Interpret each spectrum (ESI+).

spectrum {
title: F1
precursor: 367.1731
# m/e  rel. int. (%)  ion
367.1725  100  C17H28NaO7+ precursor
365.2016  9
365.1696  3
309.1536  6
308.1536  14
307.1507  31  C15H24NaO5+ loss of C2H4O2
307.1175  6
305.1763  4
249.1457  5  C13H22NaO3+ loss of C4H6O4
247.1299  12  C13H20NaO3+ loss of C4H8O4
223.0946  3  C10H16NaO4+ loss of C7H12O3
165.1275  9  C11H17O+
119.0847  4  C9H11+
107.0861  8  C8H11+
}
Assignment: Tentative composition C17H28NaO7+. Elutes at 196 s.

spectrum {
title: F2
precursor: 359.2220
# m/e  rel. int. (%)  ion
359.2220  100
357.2169  7
341.2089  7
314.2181  9
313.2166  34  C21H29O2+ loss of CH2O2
295.2022  14
250.1536  11
171.1200  6
147.1165  6  C11H15+
135.1156  6
123.0805  7  C8H11O+
119.0849  9  C9H11+
109.0658  19  C7H9O+
97.0650  26  C6H9O+
}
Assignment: Ion C22H31O4+, likely [M+H]+ of C22H30O4; structure open. This scan alone may not settle the call. Elutes at 195 s.
Ranked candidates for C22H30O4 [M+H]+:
- CC1CC2C3CCC4=CC(=O)CCC4(C)C3CCC2(C)C1C(=O)C(=O)O 0.13
- CC(=O)C1(OC=O)CCC2C3CCC4=CC(=O)CCC4(C)C3CCC21C 0.08
- CC(OC(=O)O)=C1CCC2C3CCC4=CC(=O)CCC4(C)C3CCC12C 0.07
- CC12CCC(=O)C=C1CCC1C2CCC2(C)C1CCC2(O)C=CC(=O)O 0.04
- none of these 0.68

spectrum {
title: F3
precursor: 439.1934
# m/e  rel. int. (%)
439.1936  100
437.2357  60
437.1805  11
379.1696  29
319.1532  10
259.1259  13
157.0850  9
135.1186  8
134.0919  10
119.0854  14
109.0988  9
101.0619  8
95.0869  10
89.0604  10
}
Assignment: The ion is C20H32NaO9+. This scan alone may not settle the call. Elutes at 196 s.

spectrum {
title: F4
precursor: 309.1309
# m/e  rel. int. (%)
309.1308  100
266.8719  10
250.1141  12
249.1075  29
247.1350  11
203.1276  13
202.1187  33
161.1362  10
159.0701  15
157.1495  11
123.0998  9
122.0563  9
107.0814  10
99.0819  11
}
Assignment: Tentative composition C14H22NaO6+. This scan alone may not settle the call. Elutes at 196 s.

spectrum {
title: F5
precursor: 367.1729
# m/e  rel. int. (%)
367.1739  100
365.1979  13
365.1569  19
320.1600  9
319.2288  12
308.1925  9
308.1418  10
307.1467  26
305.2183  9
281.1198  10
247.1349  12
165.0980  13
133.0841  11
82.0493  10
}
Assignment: Tentative composition C17H28NaO7+. This scan alone may not settle the call. Elutes at 197 s.

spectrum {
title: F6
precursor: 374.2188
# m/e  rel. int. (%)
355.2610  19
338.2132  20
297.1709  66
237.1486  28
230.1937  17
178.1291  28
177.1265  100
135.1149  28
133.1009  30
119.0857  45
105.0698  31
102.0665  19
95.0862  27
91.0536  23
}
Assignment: Small ions: 133.1009 C10H13+, 119.0857 C9H11+, 105.0698 C8H9+, 102.0665 C3H8N3O+. Formula candidates: C19H28N5O3+, score 0.11. Elutes at 198 s.

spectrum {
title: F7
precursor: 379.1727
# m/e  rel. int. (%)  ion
379.1736  100  C18H28NaO7+ precursor
320.1610  9  C18H24O5+•
319.1521  44  C16H24NaO5+ loss of C2H4O2
300.1454  5
259.1290  8
177.1316  7
159.1131  6
143.1079  10
143.0258  6
135.1168  7  C10H15+
133.1064  5
121.1023  9
98.0657  6
81.0702  7  C6H9+
}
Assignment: Tentative composition C18H28NaO7+. Elutes at 198 s.

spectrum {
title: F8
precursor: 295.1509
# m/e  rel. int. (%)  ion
295.1517  100  C14H24NaO5+ precursor
293.1366  4
257.1917  4
235.1315  39  C12H20NaO3+ loss of C2H4O2
203.1889  4
177.1266  9  C12H17O+ loss of C2H7NaO4
177.0852  5
170.1081  4  C13H14+•
145.0648  5  C10H9O+ loss of C4H15NaO4
135.1160  9  C10H15+ loss of C4H9NaO5
131.0841  8
121.0593  6
119.0880  8
95.0506  5
}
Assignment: Tentative composition C14H24NaO5+. This scan alone may not settle the call. Elutes at 198 s.
Ranked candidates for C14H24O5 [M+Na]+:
- CC(=O)OC1CC(C(C)(C)O)C(OC(C)=O)CC1C 0.15
- none of these 0.85

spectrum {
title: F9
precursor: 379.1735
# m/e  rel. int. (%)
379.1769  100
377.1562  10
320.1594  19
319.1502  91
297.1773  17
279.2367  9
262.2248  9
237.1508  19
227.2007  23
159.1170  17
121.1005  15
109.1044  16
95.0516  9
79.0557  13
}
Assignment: Small ions: 159.1170 C12H15+. Elutes at 197 s.

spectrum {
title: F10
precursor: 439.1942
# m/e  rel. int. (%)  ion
439.1953  100  C20H32NaO9+ precursor
437.2796  6
437.2377  28
380.1760  4
379.1722  34  C18H28NaO7+ loss of C2H4O2
319.1487  6
259.1280  4
199.1060  5
177.1266  17  C12H17O+
143.1063  4  C8H15O2+
135.1153  5
133.1006  4  C10H13+
119.0851  13  C9H11+
81.0696  6  C6H9+
}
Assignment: Tentative composition C20H32NaO9+. Elutes at 199 s.

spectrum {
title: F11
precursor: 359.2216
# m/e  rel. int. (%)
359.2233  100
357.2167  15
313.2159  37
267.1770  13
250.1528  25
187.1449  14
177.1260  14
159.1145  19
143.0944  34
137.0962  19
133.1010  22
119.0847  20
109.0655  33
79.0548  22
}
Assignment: The ion is C22H31O4+. Elutes at 196 s.

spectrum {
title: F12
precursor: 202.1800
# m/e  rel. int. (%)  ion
202.1799  100  C11H24NO2+ precursor
184.1685  10
175.1877  1
174.1856  32  C10H24NO+ loss of CO
173.9853  1
159.0883  1
156.9768  1
156.1751  6  C10H22N+ loss of CH2O2
141.9371  1
127.9282  2
119.0867  1
103.0746  2  C5H11O2+ loss of C6H13N
97.0705  1
90.0550  1
}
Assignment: Ion C11H24NO2+, likely [M+H]+ of C11H23NO2; structure open. This scan alone may not settle the call. Elutes at 197 s.

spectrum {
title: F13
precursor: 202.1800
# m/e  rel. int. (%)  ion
202.1802  100  C11H24NO2+ precursor
188.9727  1
185.1722  1
184.1702  20  C11H22NO+ loss of H2O
178.0026  1
176.9875  3
175.1909  2
174.1850  44  C10H24NO+ loss of CO
174.0144  1
156.1734  1
143.0210  2
123.1155  1
111.0446  1
78.0779  2
}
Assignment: Ion C11H24NO2+, likely [M+H]+ of C11H23NO2; structure open. This scan alone may not settle the call. Elutes at 198 s.

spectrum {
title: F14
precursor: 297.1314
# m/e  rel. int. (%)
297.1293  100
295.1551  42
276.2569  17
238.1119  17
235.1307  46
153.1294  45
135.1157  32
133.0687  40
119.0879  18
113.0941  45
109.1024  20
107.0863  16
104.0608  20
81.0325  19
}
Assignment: The ion is C13H22NaO6+. This scan alone may not settle the call. Much of the strong signal is not assigned to this ion. Elutes at 197 s.

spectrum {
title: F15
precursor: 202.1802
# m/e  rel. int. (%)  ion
202.1809  100  C11H24NO2+ precursor
184.1689  33  C11H22NO+ loss of H2O
177.9595  3
177.1184  4
175.1862  5
174.1862  88  C10H24NO+ loss of CO
159.9743  5
154.9582  3
149.1284  4
134.9884  4
123.0907  4
97.1068  4
93.0707  3
83.0879  3
}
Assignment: Ion C11H24NO2+, likely [M+H]+ of C11H23NO2; structure open. This scan alone may not settle the call. Elutes at 199 s.

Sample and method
Organism or sample type: Homo sapiens
Mass spectrometer: maXis
Material: feces (swab extract)
Extract: 90% ethanol
Title: AMG 500 09202016
